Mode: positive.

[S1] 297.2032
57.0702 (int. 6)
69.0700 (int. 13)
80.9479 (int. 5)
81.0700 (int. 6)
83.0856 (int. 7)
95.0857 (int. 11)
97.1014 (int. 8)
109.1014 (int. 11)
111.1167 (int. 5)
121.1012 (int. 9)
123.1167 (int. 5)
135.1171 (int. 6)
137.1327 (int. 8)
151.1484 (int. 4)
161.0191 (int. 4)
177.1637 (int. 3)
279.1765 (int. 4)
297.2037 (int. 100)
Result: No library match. Formula: undetermined. Low-mass fragments fit 111.1167 C8H15+, 97.1014 C7H13+, 95.0857 C7H11+, 83.0856 C6H11+, 81.0700 C6H9+, 69.0700 C5H9+, 57.0702 C4H9+. RT = 19.8 min

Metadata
MS platform: Q Exactive HF
Sample: setting: river, Luxembourg monitoring; material: river surface water; extract: solid-phase extraction (HLB disk), acetonitrile/water 10:90; method: LC-HRMS Q Exactive HF, positive mode
Data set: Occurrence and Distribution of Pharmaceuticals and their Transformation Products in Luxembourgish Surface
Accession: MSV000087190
